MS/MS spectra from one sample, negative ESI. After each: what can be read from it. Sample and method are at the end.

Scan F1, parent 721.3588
mass 486.329; h 3 | mass 485.328; h 10 | mass 471.349; h 1 | mass 469.334; h 1 | mass 456.319; h 1 | mass 455.318; h 5 | mass 191.056; h 6; annotation C7H11O6- | mass 145.029; h 1 | mass 88.988; h 100; annotation C2HO4- | mass 60.993; h 20; annotation CHO3-
Call: Tentative composition C42H49N4O7-. (p = 0.51). Energy setting: 27.5.

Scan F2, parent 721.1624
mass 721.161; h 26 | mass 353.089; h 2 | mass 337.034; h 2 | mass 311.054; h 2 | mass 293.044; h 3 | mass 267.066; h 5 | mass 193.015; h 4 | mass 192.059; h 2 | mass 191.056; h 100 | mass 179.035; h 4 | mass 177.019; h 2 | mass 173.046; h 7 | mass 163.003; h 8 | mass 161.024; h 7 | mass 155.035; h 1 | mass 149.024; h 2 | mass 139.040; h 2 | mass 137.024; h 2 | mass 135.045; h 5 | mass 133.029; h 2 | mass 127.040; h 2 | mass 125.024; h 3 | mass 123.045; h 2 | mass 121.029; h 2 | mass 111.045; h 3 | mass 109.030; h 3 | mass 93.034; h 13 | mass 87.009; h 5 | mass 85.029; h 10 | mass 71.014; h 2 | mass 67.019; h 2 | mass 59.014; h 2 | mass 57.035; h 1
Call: Candidate ion formulas, none certain: C32H33O19-, score 0.58. If right, neutral C32H34O19, [M-H]-. Under C32H33O19-: fragment formulas: 267.066 C16H11O4-, 191.056 C7H11O6-, 179.035 C9H7O4-, 173.046 C7H9O5-, 161.024 C9H5O3-, 135.045 C8H7O2-, 93.034 C6H5O-, 87.009 C3H3O3-, 85.029 C4H5O2-. Energy setting: 27.5.

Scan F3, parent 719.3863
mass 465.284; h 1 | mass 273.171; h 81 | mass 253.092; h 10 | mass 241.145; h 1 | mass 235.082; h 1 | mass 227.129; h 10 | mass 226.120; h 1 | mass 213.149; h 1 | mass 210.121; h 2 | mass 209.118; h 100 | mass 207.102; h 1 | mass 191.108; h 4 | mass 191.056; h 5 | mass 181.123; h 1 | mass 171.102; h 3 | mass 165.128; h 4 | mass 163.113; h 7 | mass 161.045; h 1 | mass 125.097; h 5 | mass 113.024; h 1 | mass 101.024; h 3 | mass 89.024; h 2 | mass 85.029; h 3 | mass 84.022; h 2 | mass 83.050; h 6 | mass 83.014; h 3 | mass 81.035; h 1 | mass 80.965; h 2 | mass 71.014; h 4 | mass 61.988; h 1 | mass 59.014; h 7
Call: By mass alone: 163.113 C11H15O-, 83.050 C5H7O-, 59.014 C2H3O2-. Candidate ion formulas, none certain: C35H59O15-, score 0.30. Energy setting: 27.5.

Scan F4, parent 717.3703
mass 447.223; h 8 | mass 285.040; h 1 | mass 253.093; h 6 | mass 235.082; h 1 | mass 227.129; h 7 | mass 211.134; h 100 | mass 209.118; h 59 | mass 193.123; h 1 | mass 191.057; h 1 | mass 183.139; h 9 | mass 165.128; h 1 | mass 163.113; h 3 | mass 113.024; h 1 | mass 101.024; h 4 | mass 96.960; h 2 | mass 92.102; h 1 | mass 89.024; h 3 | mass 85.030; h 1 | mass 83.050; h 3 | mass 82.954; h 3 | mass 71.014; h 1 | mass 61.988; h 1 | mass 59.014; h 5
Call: Candidate ion formulas, none certain: C35H57O15-, score 0.56. Under C35H57O15-: main product ions: 447.223 C21H35O10-, 253.093 C9H17O8-, 227.129 C12H19O4-, 211.134 C12H19O3-, 209.118 C12H17O3-, 183.139 C11H19O2-, 59.014 C2H3O2-. Energy setting: 27.5.

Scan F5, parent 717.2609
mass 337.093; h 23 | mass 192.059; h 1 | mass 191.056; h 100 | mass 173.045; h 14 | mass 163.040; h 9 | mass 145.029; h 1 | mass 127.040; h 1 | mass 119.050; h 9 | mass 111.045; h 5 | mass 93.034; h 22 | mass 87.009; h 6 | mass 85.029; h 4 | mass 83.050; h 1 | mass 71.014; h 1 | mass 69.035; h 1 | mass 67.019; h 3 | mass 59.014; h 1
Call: Candidate ion formulas, none certain: C32H45O18-, score 0.76. If right, neutral C32H46O18, [M-H]-. Under C32H45O18-: fragment formulas: 337.093 C16H17O8-, 191.056 C7H11O6-, 173.045 C7H9O5-, 163.040 C9H7O3-, 119.050 C8H7O-, 111.045 C6H7O2-, 93.034 C6H5O-, 87.009 C3H3O3-, 85.029 C4H5O2-. Energy setting: 27.5.

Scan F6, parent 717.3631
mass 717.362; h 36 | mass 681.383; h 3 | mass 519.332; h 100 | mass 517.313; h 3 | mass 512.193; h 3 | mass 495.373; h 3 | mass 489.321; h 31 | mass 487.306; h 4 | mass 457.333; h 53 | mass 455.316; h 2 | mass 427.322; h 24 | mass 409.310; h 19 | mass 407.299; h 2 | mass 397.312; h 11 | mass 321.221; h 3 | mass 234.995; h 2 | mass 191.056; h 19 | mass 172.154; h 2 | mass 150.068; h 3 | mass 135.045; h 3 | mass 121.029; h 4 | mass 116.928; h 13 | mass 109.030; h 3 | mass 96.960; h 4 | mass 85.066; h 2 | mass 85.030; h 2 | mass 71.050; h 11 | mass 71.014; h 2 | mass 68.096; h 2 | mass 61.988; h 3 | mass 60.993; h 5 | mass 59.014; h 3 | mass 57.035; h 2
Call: Candidate ion formulas, none certain: C42H53O10-, score 0.74. If right, neutral C42H54O10, [M-H]-. Under C42H53O10-: main product ions: 519.332 C30H47O7-, 489.321 C29H45O6-, 487.306 C29H43O6-, 457.333 C29H45O4-, 427.322 C28H43O3-, 409.310 C28H41O2-, 397.312 C27H41O2-, 191.056 C7H11O6-, 121.029 C7H5O2-, 71.050 C4H7O-, 60.993 CHO3-. Energy setting: 27.5.

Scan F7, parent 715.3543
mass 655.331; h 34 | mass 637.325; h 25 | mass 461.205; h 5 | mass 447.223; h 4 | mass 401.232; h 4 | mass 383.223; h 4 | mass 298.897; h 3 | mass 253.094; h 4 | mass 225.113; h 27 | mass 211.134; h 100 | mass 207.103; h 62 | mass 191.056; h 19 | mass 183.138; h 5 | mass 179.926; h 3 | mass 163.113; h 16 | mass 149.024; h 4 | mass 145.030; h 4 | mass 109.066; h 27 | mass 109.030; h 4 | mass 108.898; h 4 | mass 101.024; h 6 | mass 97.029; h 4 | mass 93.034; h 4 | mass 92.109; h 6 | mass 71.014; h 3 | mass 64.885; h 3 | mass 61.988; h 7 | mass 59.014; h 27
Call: By mass alone: 163.113 C11H15O-, 109.066 C7H9O-, 101.024 C4H5O3-, 59.014 C2H3O2-. Energy setting: 27.5.

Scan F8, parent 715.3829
mass 715.379; h 5; annotation precursor | mass 709.747; h 1 | mass 655.362; h 2 | mass 634.382; h 1 | mass 633.380; h 51; annotation C39H53O7- (loss of C4H2O2) | mass 589.388; h 1 | mass 191.056; h 3 | mass 185.021; h 6 | mass 145.029; h 100; annotation C9H5O2- | mass 123.045; h 1 | mass 121.030; h 2 | mass 119.050; h 18; annotation C8H7O- | mass 117.035; h 23; annotation C8H5O- | mass 80.917; h 20 | mass 78.919; h 1 | mass 61.988; h 3
Call: Tentative composition C43H55O9-. (p = 0.55). Energy setting: 27.5.

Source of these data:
Study organism: Nerium oleander
Acquired on: Q Exactive
Project: Reference metabolome of Nerium oleander, several tissues, redundant spectra removed
